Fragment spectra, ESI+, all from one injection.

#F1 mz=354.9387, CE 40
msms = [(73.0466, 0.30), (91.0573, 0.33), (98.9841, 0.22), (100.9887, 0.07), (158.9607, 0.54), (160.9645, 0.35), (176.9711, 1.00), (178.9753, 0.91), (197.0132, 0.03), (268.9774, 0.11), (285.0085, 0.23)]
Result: Likely inorganic or metal-containing ion. Eluted at 18.1 min.

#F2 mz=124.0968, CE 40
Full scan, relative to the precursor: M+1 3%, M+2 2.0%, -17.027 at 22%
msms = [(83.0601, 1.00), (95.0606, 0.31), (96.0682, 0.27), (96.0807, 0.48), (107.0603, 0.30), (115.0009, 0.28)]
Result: Ion formula C4H14NO3+; adduct and structure open. This ion alone may not settle the call. Eluted at 18.2 min.

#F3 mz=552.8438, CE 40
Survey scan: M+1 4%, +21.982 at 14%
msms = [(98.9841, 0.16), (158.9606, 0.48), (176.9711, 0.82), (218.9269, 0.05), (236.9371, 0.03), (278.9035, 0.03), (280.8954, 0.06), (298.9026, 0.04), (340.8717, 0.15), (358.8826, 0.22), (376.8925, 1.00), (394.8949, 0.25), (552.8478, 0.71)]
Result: Likely inorganic or metal-containing ion. Eluted at 18.2 min.

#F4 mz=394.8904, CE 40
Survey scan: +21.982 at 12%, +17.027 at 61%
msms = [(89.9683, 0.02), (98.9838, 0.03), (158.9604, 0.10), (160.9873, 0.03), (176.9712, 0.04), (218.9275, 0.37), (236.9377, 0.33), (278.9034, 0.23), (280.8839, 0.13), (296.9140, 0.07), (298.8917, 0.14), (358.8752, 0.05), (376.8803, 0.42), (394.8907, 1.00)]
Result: Likely inorganic or metal-containing ion. Eluted at 18.2 min.

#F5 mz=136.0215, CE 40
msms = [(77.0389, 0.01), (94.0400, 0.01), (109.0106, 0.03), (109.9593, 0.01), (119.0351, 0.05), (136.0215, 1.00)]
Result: Ion formula C7H6NS+; adduct and structure open. The spectrum may be mixed. Eluted at 18.2 min.

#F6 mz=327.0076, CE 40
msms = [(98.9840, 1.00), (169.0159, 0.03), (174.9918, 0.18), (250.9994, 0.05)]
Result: Ion formula probably C9H19Cl3O4P+. Class: Organic phosphoric acids and derivatives. Eluted at 18.2 min.
Structure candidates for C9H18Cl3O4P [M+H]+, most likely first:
  0.30 Tris(1-chloro-2-propyl)phosphate, CC(CCl)OP(=O)(OC(C)CCl)OC(C)CCl
  0.04 Tris(2-chloropropyl) phosphate, CC(Cl)COP(=O)(OCC(C)Cl)OCC(C)Cl
  0.66 other

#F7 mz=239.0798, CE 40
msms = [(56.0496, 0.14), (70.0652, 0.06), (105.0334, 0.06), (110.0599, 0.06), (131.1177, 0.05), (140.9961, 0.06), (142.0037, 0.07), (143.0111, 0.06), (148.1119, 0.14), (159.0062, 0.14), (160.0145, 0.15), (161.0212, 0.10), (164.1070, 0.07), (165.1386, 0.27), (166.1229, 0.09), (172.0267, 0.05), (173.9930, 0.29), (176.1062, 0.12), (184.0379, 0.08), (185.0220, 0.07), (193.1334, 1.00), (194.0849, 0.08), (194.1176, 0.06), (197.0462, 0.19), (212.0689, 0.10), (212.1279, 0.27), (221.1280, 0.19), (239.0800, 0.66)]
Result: Low-mass fragments fit 131.1177 C6H15N2O+, 110.0599 C6H8NO+, 70.0652 C4H8N+, 56.0496 C3H6N+. The spectrum may be mixed. Eluted at 18.2 min.

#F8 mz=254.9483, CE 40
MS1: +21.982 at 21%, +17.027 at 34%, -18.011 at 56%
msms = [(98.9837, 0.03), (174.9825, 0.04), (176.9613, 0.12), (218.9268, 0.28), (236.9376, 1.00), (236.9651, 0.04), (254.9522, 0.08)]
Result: Likely inorganic or metal-containing ion. Eluted at 18.2 min.

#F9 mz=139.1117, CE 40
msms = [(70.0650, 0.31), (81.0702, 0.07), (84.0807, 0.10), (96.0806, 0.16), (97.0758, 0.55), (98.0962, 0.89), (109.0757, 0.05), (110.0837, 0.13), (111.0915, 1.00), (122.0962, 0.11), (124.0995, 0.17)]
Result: Low-mass fragments fit 111.0915 C6H11N2+, 109.0757 C6H9N2+, 98.0962 C6H12N+, 97.0758 C5H9N2+, 96.0806 C6H10N+, 84.0807 C5H10N+, 81.0702 C6H9+, 70.0650 C4H8N+. The spectrum may be mixed. Eluted at 18.2 min.

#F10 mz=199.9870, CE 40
msms = [(158.9605, 1.00, "CH5O5P2+ (loss of C2H3N)"), (176.9710, 0.19)]
Result: Ion formula probably C3H8NO5P2+. Eluted at 18.2 min.

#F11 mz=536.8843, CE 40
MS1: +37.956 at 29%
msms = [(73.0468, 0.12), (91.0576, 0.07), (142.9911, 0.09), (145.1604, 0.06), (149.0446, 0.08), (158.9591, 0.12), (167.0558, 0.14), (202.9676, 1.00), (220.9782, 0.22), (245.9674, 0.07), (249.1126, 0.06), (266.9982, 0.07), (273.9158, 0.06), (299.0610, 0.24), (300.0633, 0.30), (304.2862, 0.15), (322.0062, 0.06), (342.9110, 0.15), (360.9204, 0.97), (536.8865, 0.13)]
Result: Low-mass fragments fit 167.0558 C6H7N4O2+, 149.0446 C5H9O5+. Eluted at 18.2 min.

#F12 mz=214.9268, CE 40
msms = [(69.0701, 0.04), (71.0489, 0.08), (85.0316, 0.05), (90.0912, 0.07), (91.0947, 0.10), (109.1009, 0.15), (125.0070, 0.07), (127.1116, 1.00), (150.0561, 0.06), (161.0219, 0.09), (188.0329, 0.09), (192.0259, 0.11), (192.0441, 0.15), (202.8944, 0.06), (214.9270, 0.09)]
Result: Ion formula CH6KO6P2+; adduct and structure open. This ion alone may not settle the call. Some main peaks are unassigned, so the spectrum may be mixed. The spectrum may be mixed. Eluted at 18.3 min.

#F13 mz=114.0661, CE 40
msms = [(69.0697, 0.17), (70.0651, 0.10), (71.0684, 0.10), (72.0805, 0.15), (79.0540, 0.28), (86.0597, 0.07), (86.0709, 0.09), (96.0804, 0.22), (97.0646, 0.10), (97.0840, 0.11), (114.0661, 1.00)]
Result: C4H8N3O+; most likely C4H7N3O as [M+H]+. No structure assigned. The spectrum may be mixed. Eluted at 18.3 min.

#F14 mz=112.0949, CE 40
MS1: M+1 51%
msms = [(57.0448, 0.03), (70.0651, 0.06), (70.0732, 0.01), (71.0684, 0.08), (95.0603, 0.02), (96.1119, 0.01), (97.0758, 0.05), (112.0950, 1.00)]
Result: Ion formula C6H11N2+; adduct and structure open. What was isolated is the M+1 isotope of that ion. Eluted at 18.3 min.

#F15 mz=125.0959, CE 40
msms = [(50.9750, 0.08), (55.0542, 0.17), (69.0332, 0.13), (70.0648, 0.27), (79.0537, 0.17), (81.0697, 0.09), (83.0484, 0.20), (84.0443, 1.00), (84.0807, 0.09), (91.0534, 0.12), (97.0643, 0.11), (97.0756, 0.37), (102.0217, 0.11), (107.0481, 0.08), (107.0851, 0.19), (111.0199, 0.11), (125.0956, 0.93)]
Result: Low-mass fragments fit 107.0851 C8H11+, 97.0756 C5H9N2+, 97.0643 C6H9O+, 84.0807 C5H10N+, 81.0697 C6H9+, 79.0537 C6H7+, 70.0648 C4H8N+, 69.0332 C4H5O+, 55.0542 C4H7+. The spectrum may be mixed. Eluted at 18.3 min.

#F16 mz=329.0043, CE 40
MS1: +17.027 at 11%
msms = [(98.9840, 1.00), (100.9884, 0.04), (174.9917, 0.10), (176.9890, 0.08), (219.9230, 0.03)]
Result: Ion formula probably C9H19Cl3O4P+. What was isolated is the M+2 isotope of that ion. Eluted at 18.3 min.

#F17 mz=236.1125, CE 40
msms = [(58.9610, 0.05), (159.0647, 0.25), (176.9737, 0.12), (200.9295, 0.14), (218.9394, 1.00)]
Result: Ion formula C9H18NO6+; adduct and structure open. Some main peaks are unassigned, so the spectrum may be mixed. The spectrum may be mixed. Eluted at 18.3 min.

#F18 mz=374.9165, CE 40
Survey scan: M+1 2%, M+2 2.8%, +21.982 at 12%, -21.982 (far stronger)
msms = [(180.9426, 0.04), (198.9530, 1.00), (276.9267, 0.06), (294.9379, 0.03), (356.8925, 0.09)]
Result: Likely inorganic or metal-containing ion. Eluted at 18.3 min.

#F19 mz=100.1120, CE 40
msms = [(55.0544, 0.19, "C4H7+ (loss of C2H7N)"), (58.0288, 0.09), (58.0652, 0.08, "C3H8N+ (loss of C3H6)"), (69.0333, 0.06), (70.0652, 0.04, "C4H8N+ (loss of C2H6)"), (71.0729, 0.04), (72.0442, 0.07), (72.0807, 0.15, "C4H10N+ (loss of C2H4)"), (73.0649, 0.04), (82.0280, 0.04), (82.0650, 0.05), (82.0726, 0.05), (83.0852, 0.15, "C6H11+ (loss of NH3)"), (90.0389, 0.03), (100.1119, 1.00, "precursor")]
Result: C6H14N+; most likely C6H13N as [M+H]+. No structure assigned. The spectrum may be mixed. Eluted at 18.3 min.
Structure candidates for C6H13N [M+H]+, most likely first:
  0.12 Cyclohexylamine, NC1CCCCC1
  0.04 2,2,3,3-tetramethylaziridine, CC1(C)NC1(C)C
  0.84 other

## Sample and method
Acquired on: Thermo Q Exactive HF-X Orbitrap
Run type: pooled QC
Method: data-dependent MS/MS, positive mode
Run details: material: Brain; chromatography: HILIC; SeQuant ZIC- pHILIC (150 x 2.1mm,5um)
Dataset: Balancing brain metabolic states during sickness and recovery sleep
